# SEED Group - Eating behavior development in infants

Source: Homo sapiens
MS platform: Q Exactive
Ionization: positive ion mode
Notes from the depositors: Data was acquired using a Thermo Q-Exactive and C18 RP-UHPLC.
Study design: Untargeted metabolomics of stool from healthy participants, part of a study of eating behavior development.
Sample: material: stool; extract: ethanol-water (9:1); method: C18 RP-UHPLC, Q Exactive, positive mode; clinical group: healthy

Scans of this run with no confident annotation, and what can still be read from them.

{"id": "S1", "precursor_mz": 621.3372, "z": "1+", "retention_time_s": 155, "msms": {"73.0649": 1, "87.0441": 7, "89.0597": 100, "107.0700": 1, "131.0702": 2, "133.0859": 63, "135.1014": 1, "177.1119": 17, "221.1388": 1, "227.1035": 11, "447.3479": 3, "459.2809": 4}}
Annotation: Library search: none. Formula candidates: C32H49N2O10+ (100% of fragment height). Small ions: 89.0597 C4H9O2+, 87.0441 C4H7O2+. Possible markers: 89.0597 (polyethylene glycol unit).

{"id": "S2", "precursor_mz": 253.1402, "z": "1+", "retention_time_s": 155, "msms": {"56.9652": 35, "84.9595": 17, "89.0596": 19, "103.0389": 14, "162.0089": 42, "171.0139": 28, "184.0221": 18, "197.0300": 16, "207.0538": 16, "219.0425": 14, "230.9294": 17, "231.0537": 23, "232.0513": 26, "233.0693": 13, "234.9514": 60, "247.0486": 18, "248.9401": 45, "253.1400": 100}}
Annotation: Best ion formula, uncertain: C12H22NaO4+. This spectrum alone may not be enough to confirm it. Much of the strong signal is not assigned to this ion.

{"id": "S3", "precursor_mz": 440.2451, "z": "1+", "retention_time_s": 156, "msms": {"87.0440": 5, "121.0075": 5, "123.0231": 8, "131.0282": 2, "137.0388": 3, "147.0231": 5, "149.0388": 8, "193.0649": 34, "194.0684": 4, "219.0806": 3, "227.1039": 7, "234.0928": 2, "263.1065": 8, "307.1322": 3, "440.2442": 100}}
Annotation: Best ion formula, uncertain: C17H39NNaO10+. Another ion of the same compound would help confirm this.

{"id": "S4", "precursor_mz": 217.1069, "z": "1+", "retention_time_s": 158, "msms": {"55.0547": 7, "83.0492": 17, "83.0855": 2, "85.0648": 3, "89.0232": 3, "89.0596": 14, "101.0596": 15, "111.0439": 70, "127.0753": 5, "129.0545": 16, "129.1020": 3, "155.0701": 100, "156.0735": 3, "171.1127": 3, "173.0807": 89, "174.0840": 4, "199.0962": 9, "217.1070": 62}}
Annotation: Peaks explained: 173.0807 C8H13O4+, 155.0701 C8H11O3+, 129.0545 C6H9O3+, 111.0439 C6H7O2+, 101.0596 C5H9O2+, 83.0492 C5H7O+. [M+H]+ of C10H16O5; best candidate, uncertain: Lactone G (AA-DEG), O=C1CCCCC(=O)OCCOCCO1. Estimated probability 0.63.
Ranked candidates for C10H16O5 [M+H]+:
Lactone G (AA-DEG), O=C1CCCCC(=O)OCCOCCO1 (0.63)
other (0.37)

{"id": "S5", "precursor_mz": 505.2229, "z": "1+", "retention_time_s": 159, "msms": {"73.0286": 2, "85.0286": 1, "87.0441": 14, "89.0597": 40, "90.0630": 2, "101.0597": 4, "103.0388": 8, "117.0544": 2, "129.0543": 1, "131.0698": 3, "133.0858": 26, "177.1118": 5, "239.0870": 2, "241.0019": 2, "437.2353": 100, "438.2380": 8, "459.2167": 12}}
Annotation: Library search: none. Formula candidates: C25H38NaO7S+ (94% of fragment height). Mass differences fit CH2O2 to 459.2167. Small ions: 103.0388 C4H7O3+, 89.0597 C4H9O2+, 87.0441 C4H7O2+. Possible markers: 89.0597 (polyethylene glycol unit).

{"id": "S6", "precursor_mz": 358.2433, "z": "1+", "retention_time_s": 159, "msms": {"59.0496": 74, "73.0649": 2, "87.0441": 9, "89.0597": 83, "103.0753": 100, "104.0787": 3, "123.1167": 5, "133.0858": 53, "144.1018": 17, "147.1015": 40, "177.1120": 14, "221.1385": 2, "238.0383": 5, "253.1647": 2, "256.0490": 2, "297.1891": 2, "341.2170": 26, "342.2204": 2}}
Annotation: Main product ions: 103.0753 C5H11O2+, 89.0597 C4H9O2+. [M+NH4]+ of C15H32O8, probably COCCOCCOCCOCCOCCOCCOCCO. Estimated probability 0.78.
Ranked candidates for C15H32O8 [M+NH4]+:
COCCOCCOCCOCCOCCOCCOCCO (0.78)
other (0.22)

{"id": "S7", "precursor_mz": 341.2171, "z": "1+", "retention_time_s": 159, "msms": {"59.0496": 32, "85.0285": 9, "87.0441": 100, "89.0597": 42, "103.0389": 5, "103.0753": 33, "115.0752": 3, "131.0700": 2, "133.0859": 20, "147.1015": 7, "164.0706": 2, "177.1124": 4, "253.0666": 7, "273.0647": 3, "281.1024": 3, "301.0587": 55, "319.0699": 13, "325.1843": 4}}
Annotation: Peaks explained: 89.0597 C4H9O2+, 87.0441 C4H7O2+. [M+H]+ of C15H32O8; best candidate, uncertain: COCCOCCOCCOCCOCCOCCOCCO. Class: Organooxygen compounds. Estimated probability 0.57.
Ranked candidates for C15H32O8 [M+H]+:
COCCOCCOCCOCCOCCOCCOCCO (0.57)
other (0.43)

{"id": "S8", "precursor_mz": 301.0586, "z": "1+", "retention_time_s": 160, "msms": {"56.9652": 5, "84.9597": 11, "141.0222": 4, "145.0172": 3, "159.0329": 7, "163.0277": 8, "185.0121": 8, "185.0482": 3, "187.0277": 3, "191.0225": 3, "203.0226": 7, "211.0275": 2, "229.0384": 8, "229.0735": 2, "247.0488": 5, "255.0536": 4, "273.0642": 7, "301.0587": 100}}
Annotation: Likely metal adduct ion. Estimated probability 0.79.

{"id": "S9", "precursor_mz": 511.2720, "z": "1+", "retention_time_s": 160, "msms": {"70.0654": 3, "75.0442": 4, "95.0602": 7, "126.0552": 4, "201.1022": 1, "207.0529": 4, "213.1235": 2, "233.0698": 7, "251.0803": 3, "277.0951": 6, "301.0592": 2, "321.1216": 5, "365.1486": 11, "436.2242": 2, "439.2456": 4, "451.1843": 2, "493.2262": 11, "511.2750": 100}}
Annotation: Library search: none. No formula scored well. Small ions: 126.0552 C6H8NO2+, 95.0602 C5H7N2+, 75.0442 C3H7O2+.

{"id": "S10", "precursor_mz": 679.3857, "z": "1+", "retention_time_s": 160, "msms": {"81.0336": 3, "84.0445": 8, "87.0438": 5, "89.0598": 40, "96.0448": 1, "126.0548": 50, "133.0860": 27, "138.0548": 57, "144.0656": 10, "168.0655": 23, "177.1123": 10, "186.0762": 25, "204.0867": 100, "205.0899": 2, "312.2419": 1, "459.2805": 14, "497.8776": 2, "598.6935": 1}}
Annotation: Ion C28H59N2O16+, likely [M+NH4]+ of C28H55NO16; structure open. Class: Organooxygen compounds. Estimated probability 0.89.
Ranked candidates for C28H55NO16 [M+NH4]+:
CC(=O)NC1C(OCCOCCOCCOCCOCCOCCOCCOCCOCCOCCO)OC(CO)C(O)C1O (in silico) (0.15)
CC(=O)NCC1OC(OCCOCCOCCOCCOCCOCCOCCOCCOCCOCCO)C(O)C(O)C1O (in silico) (0.03)
other (0.82)

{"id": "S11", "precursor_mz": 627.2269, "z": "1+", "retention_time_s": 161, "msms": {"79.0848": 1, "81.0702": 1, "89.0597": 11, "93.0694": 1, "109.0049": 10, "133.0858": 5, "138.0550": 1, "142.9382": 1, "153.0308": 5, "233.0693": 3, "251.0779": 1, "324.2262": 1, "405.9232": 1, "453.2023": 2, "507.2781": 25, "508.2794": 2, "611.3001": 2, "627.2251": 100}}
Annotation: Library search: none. No formula scored well. Small ions: 138.0550 C7H8NO2+, 89.0597 C4H9O2+, 81.0702 C6H9+. Possible markers: 89.0597 (polyethylene glycol unit).

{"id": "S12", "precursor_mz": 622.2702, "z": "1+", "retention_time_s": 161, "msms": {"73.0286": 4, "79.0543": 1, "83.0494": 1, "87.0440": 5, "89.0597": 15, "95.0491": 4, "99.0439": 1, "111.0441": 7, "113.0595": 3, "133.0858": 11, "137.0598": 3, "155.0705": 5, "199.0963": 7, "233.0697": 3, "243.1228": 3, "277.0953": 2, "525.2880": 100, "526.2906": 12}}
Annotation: Best ion formula, uncertain: C22H49NNaO15S+. Another ion of the same compound would help confirm this. Estimated probability 0.70.

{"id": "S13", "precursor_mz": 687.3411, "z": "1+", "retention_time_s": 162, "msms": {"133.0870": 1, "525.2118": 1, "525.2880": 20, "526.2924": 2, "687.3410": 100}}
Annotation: Ion C28H56NaO17+, likely [M+Na]+ of C28H56O17; structure open. Estimated probability 0.78.
Ranked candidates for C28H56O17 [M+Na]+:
OCCOCCOCCOCCOCCOCCOCCOCCOCCOCCOCCOC1OC(CO)C(O)C(O)C1O (in silico) (0.18)
other (0.82)

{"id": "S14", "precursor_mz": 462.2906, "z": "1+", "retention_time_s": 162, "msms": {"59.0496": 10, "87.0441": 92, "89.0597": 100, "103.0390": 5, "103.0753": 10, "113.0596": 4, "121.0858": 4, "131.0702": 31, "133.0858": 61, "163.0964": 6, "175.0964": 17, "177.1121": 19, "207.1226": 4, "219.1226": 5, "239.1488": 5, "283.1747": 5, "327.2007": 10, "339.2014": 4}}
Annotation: Peaks explained: 89.0597 C4H9O2+, 87.0441 C4H7O2+. Tentatively OCCOCCOCCOCCOCCOCCOCCOCCOCCOCO or a related isomer (C19H40O11, [M+NH4]+). Estimated probability 0.51.

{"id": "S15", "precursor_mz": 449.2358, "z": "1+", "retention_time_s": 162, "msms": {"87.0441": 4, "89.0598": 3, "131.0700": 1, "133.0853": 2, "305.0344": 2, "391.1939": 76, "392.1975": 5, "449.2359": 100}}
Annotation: Ion C19H38NaO10+, likely [M+Na]+ of C19H38O10; structure open. Another ion of the same compound would help confirm this. Estimated probability 0.72.

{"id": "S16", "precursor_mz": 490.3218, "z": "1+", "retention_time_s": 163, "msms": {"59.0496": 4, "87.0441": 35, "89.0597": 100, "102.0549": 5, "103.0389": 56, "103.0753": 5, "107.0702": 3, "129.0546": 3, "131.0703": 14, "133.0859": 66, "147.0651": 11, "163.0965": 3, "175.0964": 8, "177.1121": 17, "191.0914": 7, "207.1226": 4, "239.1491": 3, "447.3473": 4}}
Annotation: Assigned ions: 103.0389 C4H7O3+, 89.0597 C4H9O2+, 87.0441 C4H7O2+. [M+NH4]+ of C21H44O11; best candidate, uncertain: COCCOCCOCCOCCOCCOCCOCCOCCOCCOCCO. Class: Organooxygen compounds. Estimated probability 0.53.
Ranked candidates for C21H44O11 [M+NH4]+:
COCCOCCOCCOCCOCCOCCOCCOCCOCCOCCO (0.53)
other (0.47)

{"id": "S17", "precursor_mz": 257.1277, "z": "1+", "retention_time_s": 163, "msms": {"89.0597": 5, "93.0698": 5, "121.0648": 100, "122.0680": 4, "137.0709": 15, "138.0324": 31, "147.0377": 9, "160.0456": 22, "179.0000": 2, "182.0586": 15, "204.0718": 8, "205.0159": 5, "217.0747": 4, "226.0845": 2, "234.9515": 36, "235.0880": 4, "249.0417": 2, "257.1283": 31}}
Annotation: Assigned ions: 137.0709 C7H9N2O+, 121.0648 C8H9O+, 93.0698 C7H9+. Best ion formula, uncertain: C15H17N2O2+. Estimated probability 0.53.

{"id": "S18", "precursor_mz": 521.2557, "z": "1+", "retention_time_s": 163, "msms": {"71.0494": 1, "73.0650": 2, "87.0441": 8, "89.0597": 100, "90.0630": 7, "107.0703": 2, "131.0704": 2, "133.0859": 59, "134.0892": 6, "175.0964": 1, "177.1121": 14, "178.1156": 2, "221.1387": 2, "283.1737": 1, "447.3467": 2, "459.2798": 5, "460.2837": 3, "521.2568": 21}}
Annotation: Ion C22H42NaO12+, likely [M+Na]+ of C22H42O12; structure open. Another ion of the same compound would help confirm this. Estimated probability 0.87.

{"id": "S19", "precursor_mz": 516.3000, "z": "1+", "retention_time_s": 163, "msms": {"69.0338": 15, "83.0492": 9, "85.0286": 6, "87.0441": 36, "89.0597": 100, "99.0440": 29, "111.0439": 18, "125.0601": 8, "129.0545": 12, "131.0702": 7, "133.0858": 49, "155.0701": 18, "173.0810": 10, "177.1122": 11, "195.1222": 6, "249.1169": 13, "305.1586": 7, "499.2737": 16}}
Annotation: Fragment formulas: 99.0440 C5H7O2+, 89.0597 C4H9O2+, 87.0441 C4H7O2+. Best ion formula, uncertain: C22H46NO12+. Estimated probability 0.69.
Ranked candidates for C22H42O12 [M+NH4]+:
OCCOCCOCCOCCOC1COC2C(OCCOCCOCCOCCO)COC12 (0.28)
O=C(CCCCC(=O)OCCOCCOCCOCCO)OCCOCCOCCOCCO (0.06)
OCCOCCOCCOCCOCCOC1COC2C(OCCOCCOCCO)COC12 (in silico) (0.03)
other (0.63)

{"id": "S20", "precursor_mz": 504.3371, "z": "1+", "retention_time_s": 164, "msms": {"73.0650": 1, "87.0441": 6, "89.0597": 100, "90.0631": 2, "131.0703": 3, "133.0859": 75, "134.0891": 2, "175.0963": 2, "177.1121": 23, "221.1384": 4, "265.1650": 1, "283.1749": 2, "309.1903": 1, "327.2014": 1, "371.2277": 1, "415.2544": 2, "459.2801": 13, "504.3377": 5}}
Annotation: Fragment formulas: 177.1121 C8H17O4+, 89.0597 C4H9O2+. [M+NH4]+ of C22H46O11; best candidate, uncertain: CCOCCOCCOCCOCCOCCOCCOCCOCCOCCOCCO. Estimated probability 0.64.
Ranked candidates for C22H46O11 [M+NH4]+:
CCOCCOCCOCCOCCOCCOCCOCCOCCOCCOCCO (0.64)
OCCOCCOCCOCCOCCCCOCCOCCOCCOCCOCCO (0.03)
other (0.33)

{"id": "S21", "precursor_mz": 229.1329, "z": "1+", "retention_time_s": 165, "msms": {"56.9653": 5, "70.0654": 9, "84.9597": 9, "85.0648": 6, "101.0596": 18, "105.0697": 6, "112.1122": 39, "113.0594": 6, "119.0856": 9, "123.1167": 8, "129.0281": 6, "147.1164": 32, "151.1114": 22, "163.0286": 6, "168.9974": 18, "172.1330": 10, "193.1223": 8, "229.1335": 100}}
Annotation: Assigned ions: 151.1114 C10H15O+, 147.1164 C11H15+, 119.0856 C9H11+, 70.0654 C4H8N+. Best ion formula, uncertain: C14H17N2O+.

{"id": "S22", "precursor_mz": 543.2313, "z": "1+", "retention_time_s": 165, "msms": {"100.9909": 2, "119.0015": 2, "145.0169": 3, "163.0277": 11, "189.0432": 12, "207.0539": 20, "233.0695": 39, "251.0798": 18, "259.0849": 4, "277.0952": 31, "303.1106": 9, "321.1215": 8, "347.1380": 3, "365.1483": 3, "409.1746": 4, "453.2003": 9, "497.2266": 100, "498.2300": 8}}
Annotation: Best ion formula, uncertain: C26H36N2NaO9+. Another ion of the same compound would help confirm this. Estimated probability 0.70.

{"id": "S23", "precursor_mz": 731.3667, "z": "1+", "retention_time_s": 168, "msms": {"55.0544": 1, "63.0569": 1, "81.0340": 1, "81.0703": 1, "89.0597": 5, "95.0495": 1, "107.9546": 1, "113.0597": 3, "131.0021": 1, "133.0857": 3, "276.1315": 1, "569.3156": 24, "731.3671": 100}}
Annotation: Fragments: 113.0597 C6H9O2+, 89.0597 C4H9O2+. Ion C30H60NaO18+, likely [M+Na]+ of C30H60O18; structure open. Estimated probability 0.72.
Ranked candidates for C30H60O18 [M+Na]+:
OCCOCCOCCOCCOCCOCCOCCOCCOCCOCCOCCOCCOC1OC(CO)C(O)C(O)C1O (in silico) (0.16)
other (0.84)

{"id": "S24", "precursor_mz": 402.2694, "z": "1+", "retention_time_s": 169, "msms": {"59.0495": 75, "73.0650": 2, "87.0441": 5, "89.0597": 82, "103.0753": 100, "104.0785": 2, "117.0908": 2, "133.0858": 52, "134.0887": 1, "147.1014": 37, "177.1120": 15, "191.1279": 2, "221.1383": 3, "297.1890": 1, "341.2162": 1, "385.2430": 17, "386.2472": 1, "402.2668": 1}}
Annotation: Main product ions: 385.2430 C17H37O9+, 177.1120 C8H17O4+, 147.1014 C7H15O3+, 103.0753 C5H11O2+, 89.0597 C4H9O2+, 59.0495 C3H7O+. [M+NH4]+ of C17H36O9, probably COCCOCCOCCOCCOCCOCCOCCOCCO. Class: Organooxygen compounds. Estimated probability 0.76.
Ranked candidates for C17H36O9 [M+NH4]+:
COCCOCCOCCOCCOCCOCCOCCOCCO (0.76)
other (0.24)

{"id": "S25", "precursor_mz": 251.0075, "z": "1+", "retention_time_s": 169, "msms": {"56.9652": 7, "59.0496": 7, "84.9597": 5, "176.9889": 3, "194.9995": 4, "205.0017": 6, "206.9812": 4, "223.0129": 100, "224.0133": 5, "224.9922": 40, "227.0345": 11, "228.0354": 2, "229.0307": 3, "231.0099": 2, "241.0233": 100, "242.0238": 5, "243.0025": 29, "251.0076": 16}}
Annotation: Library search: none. No formula scored well. Mass differences fit CO to 223.0129. Small ions: 59.0496 C3H7O+.
